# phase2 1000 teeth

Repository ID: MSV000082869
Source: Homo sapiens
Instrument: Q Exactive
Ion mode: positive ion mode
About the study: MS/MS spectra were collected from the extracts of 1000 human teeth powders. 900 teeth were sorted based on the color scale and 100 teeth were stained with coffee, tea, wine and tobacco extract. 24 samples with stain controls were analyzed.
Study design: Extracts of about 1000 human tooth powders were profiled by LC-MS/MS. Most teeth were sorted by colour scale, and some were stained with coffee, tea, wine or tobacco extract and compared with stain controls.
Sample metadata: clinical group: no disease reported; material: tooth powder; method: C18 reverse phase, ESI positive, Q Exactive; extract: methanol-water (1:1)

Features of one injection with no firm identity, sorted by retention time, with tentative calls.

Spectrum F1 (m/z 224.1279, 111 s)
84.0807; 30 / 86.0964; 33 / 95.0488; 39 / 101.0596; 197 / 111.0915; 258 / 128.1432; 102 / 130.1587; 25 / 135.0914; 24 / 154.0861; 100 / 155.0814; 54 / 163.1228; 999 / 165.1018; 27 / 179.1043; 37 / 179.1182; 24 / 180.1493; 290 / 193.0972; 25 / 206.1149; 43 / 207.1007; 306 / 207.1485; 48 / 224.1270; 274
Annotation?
The ion is C12H18NO3+. A better scan would help confirm this. Much of the strong signal is not assigned to this ion.

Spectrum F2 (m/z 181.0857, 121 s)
93.0698; 96 = C7H9+ (C3H4O3 lost) / 103.0540; 60 = C8H7+ (C2H6O3 lost) / 107.0490; 79 = C7H7O+ (C3H6O2 lost) / 111.9681; 50 / 113.0708; 58 / 121.0646; 335 = C8H9O+ (C2H4O2 lost) / 121.0758; 77 / 123.0804; 125 = C8H11O+ (C2H2O2 lost) / 125.0233; 54 = C6H5O3+ (C4H8 lost) / 135.0802; 49 = C9H11O+ (CH2O2 lost) / 136.0755; 54 / 139.0868; 51 / 140.0466; 999 = C7H8O3+• / 149.0596; 682 = C9H9O2+ (CH4O lost) / 152.0946; 145 / 153.0545; 124 = C8H9O3+ (C2H4 lost) / 153.1019; 66 / 153.1383; 104 / 163.0955; 161 / 163.1230; 59 / 164.1066; 86 / 181.0843; 69 = C10H13O3+ (precursor)
What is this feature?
Ion C10H13O3+, likely [M+H]+ of C10H12O3; structure open. Class: Phenols.
Structure candidates for C10H12O3 [M+H]+, most likely first: C=CCc1cc(O)c(O)c(OC)c1: 28% | other: 72%

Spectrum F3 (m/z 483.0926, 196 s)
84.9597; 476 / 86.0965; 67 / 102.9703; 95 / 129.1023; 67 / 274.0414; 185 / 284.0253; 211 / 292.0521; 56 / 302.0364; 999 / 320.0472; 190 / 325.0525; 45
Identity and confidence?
Low-mass fragments fit 129.1023 C6H13N2O+, 86.0965 C5H12N+. Formula: undetermined. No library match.

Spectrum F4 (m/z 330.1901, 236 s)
81.0699; 62 = C6H9+ / 113.0596; 999 = C6H9O2+ / 123.1169; 20 / 138.1273; 118 = C9H16N+ / 253.1432; 174 = C14H21O4+ (C2H7NO2 lost) / 270.1697; 46 = C14H24NO4+ (C2H4O2 lost)
Identity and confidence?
Ion formula probably C16H28NO6+. This ion alone may not settle the call.

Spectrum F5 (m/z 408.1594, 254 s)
90.9766; 12 / 108.8507; 5 / 120.0811; 8 / 166.0853; 24 = C9H12NO2+ / 167.0892; 12 / 179.0944; 9 / 180.0987; 6 / 194.1175; 197 = C11H16NO2+ / 195.1210; 148 = C12H19S+ / 206.8279; 5 / 214.1226; 168 / 215.1260; 206 / 220.9351; 7 / 242.0801; 7 / 408.1600; 999 = C22H27NNaO3S+ (precursor)
Annotation?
Ion formula probably C22H27NNaO3S+. This ion alone may not settle the call.

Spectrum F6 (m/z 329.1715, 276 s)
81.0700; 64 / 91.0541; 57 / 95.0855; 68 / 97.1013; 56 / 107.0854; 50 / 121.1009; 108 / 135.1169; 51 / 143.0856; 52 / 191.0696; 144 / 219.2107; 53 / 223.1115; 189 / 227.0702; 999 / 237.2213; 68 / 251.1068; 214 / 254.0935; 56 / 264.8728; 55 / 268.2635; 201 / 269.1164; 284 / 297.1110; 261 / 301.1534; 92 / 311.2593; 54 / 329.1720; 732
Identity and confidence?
Ion formula probably C18H26NaO4+. This ion alone may not settle the call.

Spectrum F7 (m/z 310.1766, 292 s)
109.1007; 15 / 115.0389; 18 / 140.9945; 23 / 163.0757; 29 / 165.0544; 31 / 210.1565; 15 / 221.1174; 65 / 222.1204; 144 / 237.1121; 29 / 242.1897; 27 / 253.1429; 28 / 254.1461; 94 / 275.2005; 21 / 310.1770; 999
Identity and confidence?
Ion formula probably C18H25NNaO2+. This ion alone may not settle the call.

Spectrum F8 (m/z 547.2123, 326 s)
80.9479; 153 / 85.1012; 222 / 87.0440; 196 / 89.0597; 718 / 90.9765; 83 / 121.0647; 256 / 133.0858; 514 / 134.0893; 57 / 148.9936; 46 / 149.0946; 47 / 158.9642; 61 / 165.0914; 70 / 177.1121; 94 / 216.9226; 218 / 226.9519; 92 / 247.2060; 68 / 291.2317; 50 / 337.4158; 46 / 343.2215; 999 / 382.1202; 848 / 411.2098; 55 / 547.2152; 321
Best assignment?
Low-mass fragments fit 165.0914 C10H13O2+, 133.0858 C6H13O3+, 121.0647 C8H9O+, 89.0597 C4H9O2+, 87.0440 C4H7O2+, 85.1012 C6H13+. Possible markers: 133.0858 (polyethylene glycol unit), 89.0597 (polyethylene glycol unit). Formula: undetermined. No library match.
